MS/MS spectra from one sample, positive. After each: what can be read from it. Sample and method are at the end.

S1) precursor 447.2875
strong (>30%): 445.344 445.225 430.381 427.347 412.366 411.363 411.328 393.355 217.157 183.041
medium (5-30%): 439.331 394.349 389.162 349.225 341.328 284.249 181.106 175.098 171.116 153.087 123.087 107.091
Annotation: Tentative composition C23H44O6P+. Another ion of the same compound would help confirm this. Much of the strong signal is not assigned to this ion. Retention 7.6 min.

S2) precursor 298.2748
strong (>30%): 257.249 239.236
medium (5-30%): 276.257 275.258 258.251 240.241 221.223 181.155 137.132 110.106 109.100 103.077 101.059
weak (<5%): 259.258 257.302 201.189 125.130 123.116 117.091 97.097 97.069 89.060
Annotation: The ion is C18H36NO2+. This scan alone may not settle the call. Confidence 0.95. Retention 7.7 min.
Peak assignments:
  m/z 101.059 C5H9O2+
  m/z 117.091 C6H13O2+
  m/z 137.132 C10H17+
  m/z 239.236 C16H31O+ (C2H5NO lost)
  m/z 257.249 C16H33O2+ (C2H3N lost)

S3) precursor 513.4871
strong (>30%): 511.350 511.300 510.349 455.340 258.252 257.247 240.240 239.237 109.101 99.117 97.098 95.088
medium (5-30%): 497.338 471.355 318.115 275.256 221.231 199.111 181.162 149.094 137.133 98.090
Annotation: Tentative composition C32H65O4+. This scan alone may not settle the call. Much of the strong signal is not assigned to this ion. Retention 7.7 min.

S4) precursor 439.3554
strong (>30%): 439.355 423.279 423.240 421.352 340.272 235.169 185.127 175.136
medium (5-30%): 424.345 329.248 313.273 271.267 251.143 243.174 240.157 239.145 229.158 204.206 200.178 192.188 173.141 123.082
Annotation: Tentative composition C30H47O2+. This scan alone may not settle the call. Much of the strong signal is not assigned to this ion. Retention 8.0 min.

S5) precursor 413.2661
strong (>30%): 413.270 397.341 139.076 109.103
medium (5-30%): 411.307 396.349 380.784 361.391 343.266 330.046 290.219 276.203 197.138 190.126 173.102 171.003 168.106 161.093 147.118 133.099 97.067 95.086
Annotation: By mass alone: 147.118 C11H15+, 95.086 C7H11+. No formula scored well. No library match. Retention 8.5 min.

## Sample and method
Source: Homo sapiens
Mass spectrometer: maXis
Preparation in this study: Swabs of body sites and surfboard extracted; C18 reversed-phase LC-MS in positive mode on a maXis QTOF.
This injection: method: C18 reversed phase, positive mode, maXis; material: skin swab: Mouth
Data set: Surferbiome Ireland
